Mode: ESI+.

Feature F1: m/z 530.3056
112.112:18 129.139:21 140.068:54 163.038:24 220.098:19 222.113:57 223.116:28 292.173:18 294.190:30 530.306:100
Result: Ion C28H41N4O6+, likely [M+H]+ of C28H40N4O6; structure open. Class: Phenols. The selected precursor is its M+1 isotope peak. Confidence 0.87. Eluted at 0.8 min.

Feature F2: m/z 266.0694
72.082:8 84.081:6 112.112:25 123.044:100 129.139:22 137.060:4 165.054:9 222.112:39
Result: Ion C9H16NO6S+, likely [M+H]+ of C9H15NO6S; structure open. Class: Carboxylic acids and derivatives. A better scan would help confirm this. Confidence 0.93. Eluted at 0.8 min.
Peak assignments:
165.054: C9H9O3+
137.060: C8H9O2+
123.044: C7H7O2+
112.112: C7H14N+
84.081: C5H10N+
72.082: C4H10N+
Possible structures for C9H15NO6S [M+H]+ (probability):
0.46 CSCCC(NC(=O)CC(O)C(=O)O)C(=O)O
0.12 CSCCC(NC(=O)C(O)CC(=O)O)C(=O)O
0.42 something else

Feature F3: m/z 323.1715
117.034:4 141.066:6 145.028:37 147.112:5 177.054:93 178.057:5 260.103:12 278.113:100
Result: Neutral losses: C2H7N to 278.113. Tentative formulas, best first: C15H23N4O4+, score 0.64. Top candidate: [M+H]+ of C15H22N4O4. Under C15H23N4O4+: main product ions: 278.113 C13H16N3O4+, 260.103 C13H14N3O3+, 177.054 C10H9O3+, 145.028 C9H5O2+, 141.066 C6H9N2O2+, 117.034 C8H5O+. Eluted at 0.8 min.

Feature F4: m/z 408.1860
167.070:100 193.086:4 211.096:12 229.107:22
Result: [M+NH4]+ of C17H26O10; a weak lead is COc1cc(CC(O)CO)cc(OC)c1OC1OC(CO)C(O)C(O)C1O or something close to it. Confidence 0.53. Eluted at 0.8 min.
Peak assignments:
229.107: C11H17O5+
211.096: C11H15O4+
193.086: C11H13O3+
167.070: C9H11O3+
Possible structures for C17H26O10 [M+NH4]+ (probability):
0.53 COc1cc(CC(O)CO)cc(OC)c1OC1OC(CO)C(O)C(O)C1O
0.10 Todatriol glucoside, COc1cc(CC(O)COC2OC(CO)C(O)C(O)C2O)cc(O)c1OC
0.06 COc1cc(CC(O)COC2OC(CO)C(O)C(O)C2O)cc(OC)c1O
0.31 something else

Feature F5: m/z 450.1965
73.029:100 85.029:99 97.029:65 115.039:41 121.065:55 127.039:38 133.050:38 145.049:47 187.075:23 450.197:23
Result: [M+NH4]+ of C19H28O11; a weak lead is OCC1OC(OCCc2ccc(O)cc2)C(OC2OCC(O)C(O)C2O)C(O)C1O or something close to it. Class: Organooxygen compounds. Confidence 0.52. Eluted at 0.8 min.
Peak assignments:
450.197: C19H32NO11+ (precursor)
187.075: C12H11O2+
145.049: C6H9O4+
133.050: C5H9O4+
127.039: C6H7O3+
121.065: C8H9O+
115.039: C5H7O3+
97.029: C5H5O2+
85.029: C4H5O2+
73.029: C3H5O2+
Possible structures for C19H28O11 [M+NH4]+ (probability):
0.29 OCC1OC(OCCc2ccc(O)cc2)C(OC2OCC(O)C(O)C2O)C(O)C1O
0.09 OCCc1ccc(OC2OC(COC3OCC(O)C(O)C3O)C(O)C(O)C2O)cc1
0.08 Oc1ccc(CCOC2OC(COC3OCC(O)C(O)C3O)C(O)C(O)C2O)cc1
0.03 Darendoside A, OCC1OC(OCCc2ccc(O)cc2)C(OC2OCC(O)(CO)C2O)C(O)C1O
0.51 something else

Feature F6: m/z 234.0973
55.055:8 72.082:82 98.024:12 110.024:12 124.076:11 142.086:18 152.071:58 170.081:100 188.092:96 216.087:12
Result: [M+H]+ of C9H15NO6; best candidate, uncertain: CC(C)C(NC(=O)C(O)CC(=O)O)C(=O)O. Confidence 0.56. Eluted at 0.8 min.
Peak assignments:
216.087: C9H14NO5+
188.092: C8H14NO4+
170.081: C8H12NO3+
152.071: C8H10NO2+
142.086: C7H12NO2+
124.076: C7H10NO+
110.024: C5H4NO2+
98.024: C4H4NO2+
72.082: C4H10N+
55.055: C4H7+
Possible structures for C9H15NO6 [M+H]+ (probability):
0.56 CC(C)C(NC(=O)C(O)CC(=O)O)C(=O)O
0.15 CC(C)C(NC(=O)CC(O)C(=O)O)C(=O)O
0.29 something else

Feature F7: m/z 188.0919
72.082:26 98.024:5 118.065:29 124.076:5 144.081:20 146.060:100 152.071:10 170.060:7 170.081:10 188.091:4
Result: Ion formula probably C8H14NO4+. A better scan would help confirm this. Some main peaks are unassigned, so the spectrum may be mixed. Eluted at 0.8 min.

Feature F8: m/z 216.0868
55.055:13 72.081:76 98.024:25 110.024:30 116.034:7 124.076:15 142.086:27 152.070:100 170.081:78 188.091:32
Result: [M+H-H2O]+ of C9H15NO6; best candidate, uncertain: CC(C)C(NC(=O)C(O)CC(=O)O)C(=O)O. Class: Carboxylic acids and derivatives. Confidence 0.54. Eluted at 0.8 min.
Peak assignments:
188.091: C8H14NO4+
170.081: C8H12NO3+
152.070: C8H10NO2+
142.086: C7H12NO2+
124.076: C7H10NO+
116.034: C4H6NO3+
110.024: C5H4NO2+
98.024: C4H4NO2+
72.081: C4H10N+
55.055: C4H7+
Possible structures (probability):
0.54 CC(C)C(NC(=O)C(O)CC(=O)O)C(=O)O as [M+H-H2O]+
0.11 CC(C)C(NC(=O)CC(O)C(=O)O)C(=O)O as [M+H-H2O]+
0.04 2-[[(Z)-3-carboxyprop-2-enoyl]amino]-3-methylbutanoic acid, CC(C)C(NC(=O)C=CC(=O)O)C(=O)O as [M+H]+
0.31 something else

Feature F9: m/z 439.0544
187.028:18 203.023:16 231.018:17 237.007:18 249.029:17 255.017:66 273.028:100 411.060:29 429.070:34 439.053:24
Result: Likely metal adduct ion. Confidence 0.85. Eluted at 0.8 min.

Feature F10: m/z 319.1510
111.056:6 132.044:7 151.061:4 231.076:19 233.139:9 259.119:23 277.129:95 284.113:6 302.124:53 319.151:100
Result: Ion formula probably C14H19N6O3+. A better scan would help confirm this. Confidence 0.75. Eluted at 0.9 min.
Peak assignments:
319.151: C14H19N6O3+ (precursor)
302.124: C14H16N5O3+
284.113: C14H14N5O2+
277.129: C13H17N4O3+
259.119: C13H15N4O2+
233.139: C12H17N4O+
231.076: C12H11N2O3+
151.061: C6H7N4O+
132.044: C8H6NO+
111.056: C5H7N2O+

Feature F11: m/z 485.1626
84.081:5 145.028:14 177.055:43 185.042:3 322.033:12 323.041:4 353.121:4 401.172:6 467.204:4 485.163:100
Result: Neutral losses: C5H8O4 to 353.121. Fragments with one fitting formula: 84.081 C5H10N+. Eluted at 0.9 min.

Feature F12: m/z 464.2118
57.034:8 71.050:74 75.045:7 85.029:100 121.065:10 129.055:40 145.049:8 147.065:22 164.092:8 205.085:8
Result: [M+NH4]+ of C20H30O11; a weak lead is CC1OC(OCC2OC(OCCc3ccc(O)cc3)C(O)C(O)C2O)C(O)C(O)C1O or something close to it. Class: Organooxygen compounds. Confidence 0.51. Eluted at 0.9 min.
Peak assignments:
164.092: C6H14NO4+
147.065: C6H11O4+
145.049: C6H9O4+
129.055: C6H9O3+
121.065: C8H9O+
85.029: C4H5O2+
75.045: C3H7O2+
71.050: C4H7O+
57.034: C3H5O+
Possible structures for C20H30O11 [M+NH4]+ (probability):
0.08 crosatoside B, CC1OC(OC2C(OCCc3ccc(O)cc3)OC(CO)C(O)C2O)C(O)C(O)C1O
0.07 CC1OC(OCC2OC(Oc3ccc(CCO)cc3)C(O)C(O)C2O)C(O)C(O)C1O
0.05 CC1OC(OCC2OC(OCCc3ccc(O)cc3)C(O)C(O)C2O)C(O)C(O)C1O
0.80 something else

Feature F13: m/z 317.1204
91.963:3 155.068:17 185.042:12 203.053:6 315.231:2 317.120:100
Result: Ion C12H22NaO8+, likely [M+Na]+ of C12H22O8; structure open. Confidence 0.75. Eluted at 0.9 min.
Peak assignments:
317.120: C12H22NaO8+ (precursor)
203.053: C6H12NaO6+
185.042: C6H10NaO5+
155.068: C6H12NaO3+
Possible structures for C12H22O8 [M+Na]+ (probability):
0.22 CC(CCC(=O)O)COC1OC(CO)C(O)C(O)C1O
0.03 CC(OC1OC(CO)C(O)C(O)C1O)C(C)(C)C(=O)O (in silico)
0.75 something else

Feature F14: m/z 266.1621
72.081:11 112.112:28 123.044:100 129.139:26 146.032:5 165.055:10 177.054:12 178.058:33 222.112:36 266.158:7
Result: Fragments with one fitting formula: 129.139 C7H17N2+, 112.112 C7H14N+, 72.081 C4H10N+. Eluted at 0.9 min.

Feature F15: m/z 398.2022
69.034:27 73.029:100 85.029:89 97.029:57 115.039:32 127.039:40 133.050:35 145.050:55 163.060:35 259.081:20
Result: [M+NH4]+ of C16H28O10; a weak lead is C=C(C)CCOC1OC(COC2OCC(O)C(O)C2O)C(O)C(O)C1O or something close to it. Class: Fatty Acyls. Confidence 0.52. Eluted at 1.0 min.
Peak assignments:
163.060: C6H11O5+
145.050: C6H9O4+
133.050: C5H9O4+
127.039: C6H7O3+
115.039: C5H7O3+
97.029: C5H5O2+
85.029: C4H5O2+
73.029: C3H5O2+
69.034: C4H5O+

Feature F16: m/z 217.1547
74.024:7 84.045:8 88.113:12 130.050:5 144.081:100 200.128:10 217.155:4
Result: Ion C10H21N2O3+, likely [M+H]+ of C10H20N2O3; structure open. Some main peaks are unassigned, so the spectrum may be mixed. Eluted at 1.0 min.

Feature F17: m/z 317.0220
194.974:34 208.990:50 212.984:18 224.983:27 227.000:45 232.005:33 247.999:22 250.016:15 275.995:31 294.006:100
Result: Likely iron adduct ion: FeC13H13N2O4+. Confidence 0.85. Eluted at 1.0 min.

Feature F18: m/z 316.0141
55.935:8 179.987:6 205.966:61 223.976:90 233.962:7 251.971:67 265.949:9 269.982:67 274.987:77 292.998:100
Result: Likely inorganic or metal-containing ion. Confidence 0.80. Eluted at 1.0 min.

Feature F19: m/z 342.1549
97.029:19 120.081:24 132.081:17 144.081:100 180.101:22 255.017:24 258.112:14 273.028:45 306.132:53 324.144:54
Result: Ion formula probably C16H24NO7+. Another ion of the same compound would help confirm this. Confidence 0.62. Eluted at 1.0 min.
Peak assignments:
324.144: C16H22NO6+
258.112: C15H16NO3+
144.081: C10H10N+
132.081: C9H10N+
120.081: C8H10N+
97.029: C5H5O2+

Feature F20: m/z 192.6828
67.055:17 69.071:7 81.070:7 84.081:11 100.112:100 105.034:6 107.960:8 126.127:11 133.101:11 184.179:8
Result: Unassigned. Eluted at 1.0 min.

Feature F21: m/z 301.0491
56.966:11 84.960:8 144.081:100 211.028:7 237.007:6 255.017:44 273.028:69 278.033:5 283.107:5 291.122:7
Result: Likely metal adduct ion. Confidence 0.51. Eluted at 1.0 min.

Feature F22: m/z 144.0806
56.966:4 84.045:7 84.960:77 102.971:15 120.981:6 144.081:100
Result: Ion formula probably C10H10N+. Eluted at 1.0 min.

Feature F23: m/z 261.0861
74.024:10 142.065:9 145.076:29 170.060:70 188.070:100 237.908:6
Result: [M+H]+ of C13H12N2O4, probably O=C(O)C1Cc2c([nH]c3ccccc23)C(C(=O)O)N1. Confidence 0.73. Eluted at 1.0 min.
Peak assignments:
188.070: C11H10NO2+
170.060: C11H8NO+
145.076: C9H9N2+
142.065: C10H8N+
74.024: C2H4NO2+
Possible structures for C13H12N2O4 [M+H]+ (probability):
0.73 O=C(O)C1Cc2c([nH]c3ccccc23)C(C(=O)O)N1
0.27 something else

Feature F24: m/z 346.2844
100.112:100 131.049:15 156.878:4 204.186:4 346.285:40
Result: Ion C21H36N3O+, likely [M+H]+ of C21H35N3O; structure open. Confidence 0.77. Eluted at 1.0 min.
Peak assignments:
346.285: C21H36N3O+ (precursor)
131.049: C9H7O+
100.112: C6H14N+

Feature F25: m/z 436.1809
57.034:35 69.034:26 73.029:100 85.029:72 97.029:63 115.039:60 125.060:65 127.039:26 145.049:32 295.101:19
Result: [M+NH4]+ of C18H26O11; a weak lead is guaiacol-GX, COc1ccccc1OC1OC(COC2OCC(O)C(O)C2O)C(O)C(O)C1O or something close to it. Confidence 0.52. Eluted at 1.0 min.
Peak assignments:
145.049: C6H9O4+
127.039: C6H7O3+
125.060: C7H9O2+
115.039: C5H7O3+
97.029: C5H5O2+
85.029: C4H5O2+
73.029: C3H5O2+
69.034: C4H5O+
57.034: C3H5O+
Possible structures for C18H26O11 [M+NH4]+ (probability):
0.26 guaiacol-GX, COc1ccccc1OC1OC(COC2OCC(O)C(O)C2O)C(O)C(O)C1O
0.74 something else

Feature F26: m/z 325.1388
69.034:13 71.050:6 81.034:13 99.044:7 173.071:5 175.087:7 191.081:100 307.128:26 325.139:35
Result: [M+H]+ of C15H20N2O6, probably Quinoxalinedione + 2Methyl +, Cc1cc2[nH]c(=O)c(=O)n(CC(O)C(O)C(O)CO)c2cc1C. Class: Diazanaphthalenes. Confidence 0.84. Eluted at 1.1 min.
Peak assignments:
325.139: C15H21N2O6+ (precursor)
307.128: C15H19N2O5+
191.081: C10H11N2O2+ (*n1c(=O)c(=O)[nH]c2cc(C)c(C)cc21)
175.087: C10H11N2O+
173.071: C10H9N2O+
99.044: C5H7O2+
81.034: C5H5O+
71.050: C4H7O+
69.034: C4H5O+
Possible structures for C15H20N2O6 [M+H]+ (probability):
0.84 Quinoxalinedione + 2Methyl +, Cc1cc2[nH]c(=O)c(=O)n(CC(O)C(O)C(O)CO)c2cc1C
0.16 something else

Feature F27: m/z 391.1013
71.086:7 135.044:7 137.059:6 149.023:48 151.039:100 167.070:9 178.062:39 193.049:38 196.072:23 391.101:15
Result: Ion formula probably C19H19O9+. Confidence 0.65. Eluted at 1.1 min.
Peak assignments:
391.101: C19H19O9+ (precursor)
196.072: C10H12O4+•
193.049: C10H9O4+
178.062: C10H10O3+•
167.070: C9H11O3+
151.039: C8H7O3+
149.023: C8H5O3+
137.059: C8H9O2+
135.044: C8H7O2+
71.086: C5H11+

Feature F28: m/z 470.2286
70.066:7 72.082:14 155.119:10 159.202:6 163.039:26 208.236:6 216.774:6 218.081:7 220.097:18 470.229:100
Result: [M+H]+ of C25H31N3O6; a weak lead is Di-caffeoyl-spermidine, O=C(C=Cc1ccc(O)c(O)c1)NCCCCNCCCNC(=O)C=Cc1ccc(O)c(O)c1 or something close to it. Confidence 0.60. Eluted at 1.1 min.
Peak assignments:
470.229: C25H32N3O6+ (precursor)
220.097: C12H14NO3+
218.081: C12H12NO3+
163.039: C9H7O3+
155.119: C8H15N2O+
72.082: C4H10N+
70.066: C4H8N+
Possible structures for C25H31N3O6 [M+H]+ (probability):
0.22 NCCCCN(CCCNC(=O)C=Cc1ccc(O)c(O)c1)C(=O)C=Cc1ccc(O)c(O)c1
0.13 Di-caffeoyl-spermidine, O=C(C=Cc1ccc(O)c(O)c1)NCCCCNCCCNC(=O)C=Cc1ccc(O)c(O)c1
0.03 NCCCCNCCCN(C(=O)C=Cc1ccc(O)c(O)c1)C(=O)C=Cc1ccc(O)c(O)c1
0.62 something else

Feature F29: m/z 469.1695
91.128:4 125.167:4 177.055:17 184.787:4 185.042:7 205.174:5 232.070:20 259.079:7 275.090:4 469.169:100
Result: [M+Na]+ of C20H30O11; a weak lead is COc1cc(C=CCO)cc(OC)c1OC(CO)COC1OC(CO)C(O)C(O)C1O or something close to it. A better scan would help confirm this. Confidence 0.62. Eluted at 1.1 min.
Peak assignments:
469.169: C20H30NaO11+ (precursor)
275.090: C13H16NaO5+
259.079: C9H16NaO7+
232.070: C11H13NaO4+•
185.042: C6H10NaO5+
177.055: C10H9O3+
Possible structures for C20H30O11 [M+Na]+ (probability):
0.62 COc1cc(C=CCO)cc(OC)c1OC(CO)COC1OC(CO)C(O)C(O)C1O
0.38 something else

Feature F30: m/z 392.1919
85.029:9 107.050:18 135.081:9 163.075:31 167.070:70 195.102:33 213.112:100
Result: [M+NH4]+ of C17H26O9; a weak lead is Dihydrosyringin, COc1cc(CCCO)cc(OC)c1OC1OC(CO)C(O)C(O)C1O or something close to it. Confidence 0.60. Eluted at 1.1 min.
Peak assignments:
213.112: C11H17O4+
195.102: C11H15O3+
167.070: C9H11O3+
163.075: C10H11O2+
135.081: C9H11O+
107.050: C7H7O+
85.029: C4H5O2+
Possible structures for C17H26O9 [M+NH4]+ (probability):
0.60 Dihydrosyringin, COc1cc(CCCO)cc(OC)c1OC1OC(CO)C(O)C(O)C1O
0.40 something else

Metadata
Organism: Solanum tuberosum
Acquired on: Orbitrap
Material: tuber skin (periderm)
Extract: methanol with 1% acetic acid
Repository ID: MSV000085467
